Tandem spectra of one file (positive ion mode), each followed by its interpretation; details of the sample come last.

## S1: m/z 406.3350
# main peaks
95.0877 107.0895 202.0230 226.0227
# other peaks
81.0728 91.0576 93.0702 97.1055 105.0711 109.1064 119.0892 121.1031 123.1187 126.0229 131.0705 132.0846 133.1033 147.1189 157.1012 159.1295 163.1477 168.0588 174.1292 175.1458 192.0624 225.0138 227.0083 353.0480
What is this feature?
Tentative composition C25H44NO3+. Much of the strong signal is not assigned to this ion. RT = 694 s

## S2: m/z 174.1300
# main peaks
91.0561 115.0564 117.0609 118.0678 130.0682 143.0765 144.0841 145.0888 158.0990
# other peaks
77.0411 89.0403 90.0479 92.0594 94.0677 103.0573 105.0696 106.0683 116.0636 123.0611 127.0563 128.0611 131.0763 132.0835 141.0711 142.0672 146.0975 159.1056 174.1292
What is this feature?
Tentative composition C12H16N+. Possibly formed in the source. Much of the strong signal is not assigned to this ion. RT = 694 s

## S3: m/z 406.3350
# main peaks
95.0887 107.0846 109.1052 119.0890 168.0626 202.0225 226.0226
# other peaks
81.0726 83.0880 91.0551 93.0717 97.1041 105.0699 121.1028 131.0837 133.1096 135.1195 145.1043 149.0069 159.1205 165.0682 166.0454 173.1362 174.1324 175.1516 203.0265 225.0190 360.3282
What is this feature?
Composition C25H44NO3+; not identified further. A better scan would help confirm this. Much of the strong signal is not assigned to this ion. RT = 695 s

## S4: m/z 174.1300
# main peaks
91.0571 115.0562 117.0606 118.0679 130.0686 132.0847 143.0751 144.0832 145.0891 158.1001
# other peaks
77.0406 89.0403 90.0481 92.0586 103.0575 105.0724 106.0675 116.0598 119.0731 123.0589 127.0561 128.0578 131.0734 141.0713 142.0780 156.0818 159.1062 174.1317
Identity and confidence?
Tentative composition C12H16N+. Possibly formed in the source. Much of the strong signal is not assigned to this ion. RT = 695 s

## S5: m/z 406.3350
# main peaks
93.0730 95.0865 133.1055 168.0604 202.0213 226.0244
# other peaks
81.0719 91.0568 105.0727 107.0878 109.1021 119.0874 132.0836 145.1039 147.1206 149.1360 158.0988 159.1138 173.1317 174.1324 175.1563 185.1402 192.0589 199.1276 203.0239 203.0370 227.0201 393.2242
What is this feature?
Composition C25H44NO3+; not identified further. A better scan would help confirm this. Much of the strong signal is not assigned to this ion. RT = 695 s

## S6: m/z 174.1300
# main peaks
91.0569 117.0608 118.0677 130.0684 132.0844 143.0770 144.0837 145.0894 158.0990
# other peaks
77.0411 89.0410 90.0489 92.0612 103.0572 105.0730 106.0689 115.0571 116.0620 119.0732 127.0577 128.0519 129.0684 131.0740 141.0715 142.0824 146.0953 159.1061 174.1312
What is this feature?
Tentative composition C12H16N+. Possibly formed in the source. Much of the strong signal is not assigned to this ion. RT = 696 s

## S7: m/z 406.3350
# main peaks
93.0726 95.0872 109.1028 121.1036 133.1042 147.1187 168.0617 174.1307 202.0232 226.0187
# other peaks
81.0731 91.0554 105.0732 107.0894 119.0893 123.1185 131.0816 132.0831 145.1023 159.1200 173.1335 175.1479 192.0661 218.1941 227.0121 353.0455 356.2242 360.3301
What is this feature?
Tentative composition C25H44NO3+. Much of the strong signal is not assigned to this ion. RT = 696 s

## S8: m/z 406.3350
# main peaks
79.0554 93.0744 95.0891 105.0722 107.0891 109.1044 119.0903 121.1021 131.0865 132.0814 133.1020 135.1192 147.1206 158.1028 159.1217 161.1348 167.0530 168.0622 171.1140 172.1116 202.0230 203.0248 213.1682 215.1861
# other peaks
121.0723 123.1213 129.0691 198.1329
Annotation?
Composition C25H44NO3+; not identified further. Much of the strong signal is not assigned to this ion. RT = 697 s

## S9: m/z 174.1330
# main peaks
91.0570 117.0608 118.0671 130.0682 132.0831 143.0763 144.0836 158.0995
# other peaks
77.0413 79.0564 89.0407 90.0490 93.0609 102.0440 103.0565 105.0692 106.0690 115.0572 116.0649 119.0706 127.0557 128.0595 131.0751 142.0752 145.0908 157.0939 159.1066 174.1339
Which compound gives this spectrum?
Losses from the precursor: C5H8 to 106.0690. RT = 697 s

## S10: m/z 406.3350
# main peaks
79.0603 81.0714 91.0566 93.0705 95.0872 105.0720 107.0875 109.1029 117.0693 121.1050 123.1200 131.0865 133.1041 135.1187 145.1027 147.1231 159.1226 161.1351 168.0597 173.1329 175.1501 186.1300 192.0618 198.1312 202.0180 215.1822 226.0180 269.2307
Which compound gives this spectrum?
Composition C25H44NO3+; not identified further. Much of the strong signal is not assigned to this ion. RT = 697 s

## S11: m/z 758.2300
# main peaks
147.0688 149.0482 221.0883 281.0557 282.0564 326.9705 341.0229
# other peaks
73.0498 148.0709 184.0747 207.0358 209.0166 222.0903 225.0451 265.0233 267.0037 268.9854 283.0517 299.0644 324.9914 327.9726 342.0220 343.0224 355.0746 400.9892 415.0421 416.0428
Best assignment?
Likely siloxane background ion. A better scan would help confirm this. (p = 0.93). RT = 699 s

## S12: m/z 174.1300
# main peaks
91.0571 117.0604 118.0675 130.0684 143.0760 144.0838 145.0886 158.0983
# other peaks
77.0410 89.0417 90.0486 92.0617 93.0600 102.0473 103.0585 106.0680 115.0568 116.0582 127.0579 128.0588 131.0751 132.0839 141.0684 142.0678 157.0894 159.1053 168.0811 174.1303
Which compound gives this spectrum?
Losses from the precursor: C4H8 to 118.0675, C3H9N to 115.0568. Fragments with one fitting formula: 158.0983 C11H12N+. RT = 700 s

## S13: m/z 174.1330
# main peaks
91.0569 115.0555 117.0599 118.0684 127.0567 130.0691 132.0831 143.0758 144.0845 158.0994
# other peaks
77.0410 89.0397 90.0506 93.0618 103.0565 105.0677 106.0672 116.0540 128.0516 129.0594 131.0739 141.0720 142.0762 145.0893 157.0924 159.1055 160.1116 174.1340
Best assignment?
No annotation. RT = 701 s

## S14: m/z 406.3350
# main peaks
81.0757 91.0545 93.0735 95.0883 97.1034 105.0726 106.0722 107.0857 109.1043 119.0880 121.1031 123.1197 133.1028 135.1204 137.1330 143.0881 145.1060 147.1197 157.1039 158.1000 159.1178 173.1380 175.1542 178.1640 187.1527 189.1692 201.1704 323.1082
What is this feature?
Composition C25H44NO3+; not identified further. Much of the strong signal is not assigned to this ion. RT = 702 s

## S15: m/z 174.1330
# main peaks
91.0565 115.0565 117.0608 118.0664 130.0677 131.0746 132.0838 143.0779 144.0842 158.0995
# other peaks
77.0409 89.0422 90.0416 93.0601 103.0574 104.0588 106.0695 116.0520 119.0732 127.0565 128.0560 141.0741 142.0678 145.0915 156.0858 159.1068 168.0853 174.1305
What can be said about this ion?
Tentative composition C9H20NS+. The call may need more than this one scan. RT = 703 s

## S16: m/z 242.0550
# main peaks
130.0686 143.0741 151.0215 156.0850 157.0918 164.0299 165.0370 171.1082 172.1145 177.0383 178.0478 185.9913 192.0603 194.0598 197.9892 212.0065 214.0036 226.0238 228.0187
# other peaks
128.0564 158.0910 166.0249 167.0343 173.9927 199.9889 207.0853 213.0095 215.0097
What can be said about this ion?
Losses from the precursor: C4H8 to 185.9913, C5H8 to 173.9927. RT = 704 s

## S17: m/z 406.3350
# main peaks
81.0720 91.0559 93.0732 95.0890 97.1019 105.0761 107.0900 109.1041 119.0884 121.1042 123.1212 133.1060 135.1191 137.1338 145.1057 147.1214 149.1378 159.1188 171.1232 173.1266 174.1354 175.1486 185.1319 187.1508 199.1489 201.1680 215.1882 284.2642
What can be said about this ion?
Composition C25H44NO3+; not identified further. Much of the strong signal is not assigned to this ion. RT = 704 s

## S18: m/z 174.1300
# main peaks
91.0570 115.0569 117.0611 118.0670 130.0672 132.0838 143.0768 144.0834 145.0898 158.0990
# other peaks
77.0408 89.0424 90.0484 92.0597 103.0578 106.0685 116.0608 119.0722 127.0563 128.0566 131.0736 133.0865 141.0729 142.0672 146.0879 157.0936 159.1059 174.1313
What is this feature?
Losses from the precursor: C3H6 to 132.0838, C3H9N to 115.0569. RT = 707 s

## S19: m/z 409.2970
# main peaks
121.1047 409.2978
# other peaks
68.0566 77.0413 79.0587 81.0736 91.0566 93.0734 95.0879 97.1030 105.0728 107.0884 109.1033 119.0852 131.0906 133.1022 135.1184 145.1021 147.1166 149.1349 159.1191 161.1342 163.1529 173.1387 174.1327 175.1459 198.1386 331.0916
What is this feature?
Tentative composition C24H41O5+. A better scan would help confirm this. RT = 707 s

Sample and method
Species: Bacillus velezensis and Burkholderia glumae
Mass spectrometer: Xevo G2 Q-Tof
Preparation in this study: Extracts from agar cultures analysed by LC-MS on a Xevo G2 Q-Tof, centroid data; three injections per sample.
Sample: treatment: co-culture with B. glumae; setting: co-culture zone, pathogen side
Data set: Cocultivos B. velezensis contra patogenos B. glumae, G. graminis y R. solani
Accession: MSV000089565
